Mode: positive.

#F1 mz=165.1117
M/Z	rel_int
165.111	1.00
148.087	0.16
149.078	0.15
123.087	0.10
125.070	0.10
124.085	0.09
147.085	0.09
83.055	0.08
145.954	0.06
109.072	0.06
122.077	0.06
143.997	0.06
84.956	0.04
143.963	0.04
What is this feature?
Best ion formula, uncertain: C8H13N4+. This scan alone may not settle the call. Retention 451 s.

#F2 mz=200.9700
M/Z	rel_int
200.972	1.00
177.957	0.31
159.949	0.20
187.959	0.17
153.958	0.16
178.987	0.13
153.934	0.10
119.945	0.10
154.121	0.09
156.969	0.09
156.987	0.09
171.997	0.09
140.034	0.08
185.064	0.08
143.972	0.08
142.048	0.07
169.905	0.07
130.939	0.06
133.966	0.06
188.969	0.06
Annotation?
Likely inorganic or metal-containing ion. This scan alone may not settle the call. Retention 445 s.

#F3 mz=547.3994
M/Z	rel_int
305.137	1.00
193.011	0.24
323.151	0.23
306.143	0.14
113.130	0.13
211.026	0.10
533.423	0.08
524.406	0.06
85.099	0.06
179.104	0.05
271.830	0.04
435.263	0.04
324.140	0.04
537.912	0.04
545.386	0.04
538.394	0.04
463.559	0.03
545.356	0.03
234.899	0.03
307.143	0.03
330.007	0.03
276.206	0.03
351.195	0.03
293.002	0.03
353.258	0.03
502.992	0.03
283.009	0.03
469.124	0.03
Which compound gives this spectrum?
C33H55O6+; most likely C33H54O6 as [M+H]+. No structure assigned. This scan alone may not settle the call. Retention 431 s.
Fragment ions: 323.151 C17H23O6+; 305.137 C17H21O5+; 193.011 C9H5O5+
Structure candidates for C33H54O6 [M+H]+, most likely first: Tris(2-ethylhexyl)trimellitate, CCCCC(CC)COC(=O)c1ccc(C(=O)OCC(CC)CCCC)c(C(=O)OCC(CC)CCCC)c1: 0.20; trioctyl benzene-1,2,4-tricarboxylate, CCCCCCCCOC(=O)c1ccc(C(=O)OCCCCCCCC)c(C(=O)OCCCCCCCC)c1: 0.17; CCCCCC(C)COC(=O)c1ccc(C(=O)OCCC(C)CCCC)c(C(=O)OCCCCC(C)CC)c1: 0.03; trioctan-2-yl benzene-1,2,4-tricarboxylate, CCCCCCC(C)OC(=O)c1ccc(C(=O)OC(C)CCCCCC)c(C(=O)OC(C)CCCCCC)c1: 0.03; none of these: 0.57

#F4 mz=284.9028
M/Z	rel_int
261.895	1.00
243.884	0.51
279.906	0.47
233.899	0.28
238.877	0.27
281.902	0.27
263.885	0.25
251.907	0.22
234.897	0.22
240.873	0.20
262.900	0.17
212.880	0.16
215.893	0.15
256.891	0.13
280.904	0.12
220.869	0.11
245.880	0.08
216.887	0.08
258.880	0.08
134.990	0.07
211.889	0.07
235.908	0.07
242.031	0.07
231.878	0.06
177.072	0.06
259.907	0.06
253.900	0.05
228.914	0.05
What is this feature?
Likely inorganic or metal-containing ion. Retention 427 s.

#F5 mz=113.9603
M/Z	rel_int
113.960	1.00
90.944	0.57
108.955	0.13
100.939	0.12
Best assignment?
Likely inorganic or metal-containing ion. Retention 454 s.

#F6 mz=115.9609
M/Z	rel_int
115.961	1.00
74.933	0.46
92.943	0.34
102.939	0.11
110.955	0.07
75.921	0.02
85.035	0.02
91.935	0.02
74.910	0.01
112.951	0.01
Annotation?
Likely inorganic or metal-containing ion. Retention 449 s.

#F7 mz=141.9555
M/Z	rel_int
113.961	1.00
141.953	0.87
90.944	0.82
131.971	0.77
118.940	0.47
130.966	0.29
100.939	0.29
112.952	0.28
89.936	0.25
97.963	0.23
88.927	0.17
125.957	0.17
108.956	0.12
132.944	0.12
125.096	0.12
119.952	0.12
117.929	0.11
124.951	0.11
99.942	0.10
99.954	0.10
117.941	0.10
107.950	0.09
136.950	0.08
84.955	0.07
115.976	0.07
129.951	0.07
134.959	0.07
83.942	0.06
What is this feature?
Likely inorganic or metal-containing ion. Retention 456 s.

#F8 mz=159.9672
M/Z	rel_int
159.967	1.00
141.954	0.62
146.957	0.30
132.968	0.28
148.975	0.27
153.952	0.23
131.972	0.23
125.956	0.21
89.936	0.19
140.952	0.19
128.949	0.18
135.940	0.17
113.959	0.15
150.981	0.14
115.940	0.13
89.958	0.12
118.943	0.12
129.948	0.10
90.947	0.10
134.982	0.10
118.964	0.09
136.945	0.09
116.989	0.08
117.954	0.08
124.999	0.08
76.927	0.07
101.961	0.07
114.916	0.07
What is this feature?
Likely inorganic or metal-containing ion. This scan alone may not settle the call. Retention 456 s.

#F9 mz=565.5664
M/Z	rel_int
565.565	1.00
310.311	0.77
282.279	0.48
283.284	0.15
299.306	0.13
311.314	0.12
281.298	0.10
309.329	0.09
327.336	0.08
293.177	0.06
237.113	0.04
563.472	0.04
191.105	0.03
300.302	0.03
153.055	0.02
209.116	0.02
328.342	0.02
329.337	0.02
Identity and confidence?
[M+H]+ of C36H72N2O2; probably N-[2-(hexadecanoylamino)ethyl]octadecanamide, CCCCCCCCCCCCCCCCCC(=O)NCCNC(=O)CCCCCCCCCCCCCCC or a near isomer. Retention 441 s.
Fragment ions: 565.565 precursor; 327.336 C20H43N2O+; 310.311 C20H40NO+; 299.306 C18H39N2O+; 282.279 C18H36NO+
Structure candidates for C36H72N2O2 [M+H]+, most likely first: N-[2-(hexadecanoylamino)ethyl]octadecanamide, CCCCCCCCCCCCCCCCCC(=O)NCCNC(=O)CCCCCCCCCCCCCCC: 0.72; none of these: 0.28

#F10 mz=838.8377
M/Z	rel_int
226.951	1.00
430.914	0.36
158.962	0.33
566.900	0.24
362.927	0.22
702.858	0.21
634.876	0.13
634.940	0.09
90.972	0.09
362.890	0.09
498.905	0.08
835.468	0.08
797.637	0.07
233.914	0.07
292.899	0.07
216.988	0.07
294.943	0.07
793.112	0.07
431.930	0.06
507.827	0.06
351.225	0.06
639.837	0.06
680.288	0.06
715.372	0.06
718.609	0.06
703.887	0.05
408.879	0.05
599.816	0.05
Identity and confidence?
Reads as salt cluster ion (C12H8O20F6Na11+). This scan alone may not settle the call. Retention 450 s.

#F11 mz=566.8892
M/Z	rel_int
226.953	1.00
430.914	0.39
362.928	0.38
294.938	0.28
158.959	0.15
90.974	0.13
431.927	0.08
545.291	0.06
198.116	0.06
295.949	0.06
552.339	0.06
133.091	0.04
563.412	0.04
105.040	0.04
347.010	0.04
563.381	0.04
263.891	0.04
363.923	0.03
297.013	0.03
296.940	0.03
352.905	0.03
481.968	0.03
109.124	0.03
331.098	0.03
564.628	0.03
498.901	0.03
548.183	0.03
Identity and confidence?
Likely inorganic or metal-containing ion. Retention 450 s.

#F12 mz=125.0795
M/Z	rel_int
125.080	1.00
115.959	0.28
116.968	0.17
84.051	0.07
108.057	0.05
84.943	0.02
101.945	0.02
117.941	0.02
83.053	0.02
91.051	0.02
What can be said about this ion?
Likely inorganic or metal-containing ion. Retention 449 s.

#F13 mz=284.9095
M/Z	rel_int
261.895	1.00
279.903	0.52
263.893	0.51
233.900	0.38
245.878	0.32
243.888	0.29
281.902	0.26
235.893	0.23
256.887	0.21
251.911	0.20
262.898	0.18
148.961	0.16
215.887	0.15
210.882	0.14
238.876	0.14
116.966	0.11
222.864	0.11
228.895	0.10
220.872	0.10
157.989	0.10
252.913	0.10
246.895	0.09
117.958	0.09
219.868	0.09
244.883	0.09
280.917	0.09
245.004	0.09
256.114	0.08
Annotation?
Likely inorganic or metal-containing ion. Retention 435 s.

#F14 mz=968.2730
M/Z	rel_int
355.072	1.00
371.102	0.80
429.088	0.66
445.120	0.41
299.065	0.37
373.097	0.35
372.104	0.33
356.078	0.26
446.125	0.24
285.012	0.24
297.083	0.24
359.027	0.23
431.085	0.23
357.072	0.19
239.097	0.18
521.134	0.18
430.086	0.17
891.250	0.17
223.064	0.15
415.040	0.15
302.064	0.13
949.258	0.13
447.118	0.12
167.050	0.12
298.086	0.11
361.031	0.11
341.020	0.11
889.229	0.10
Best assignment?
Likely siloxane background ion. This scan alone may not settle the call. Retention 438 s.

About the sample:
Species: Homo sapiens
Mass spectrometer: maXis
Study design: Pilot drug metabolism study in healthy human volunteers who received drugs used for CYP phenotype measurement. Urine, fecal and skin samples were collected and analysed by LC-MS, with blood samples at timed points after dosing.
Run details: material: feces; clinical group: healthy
Title: DrugMetabolism
MassIVE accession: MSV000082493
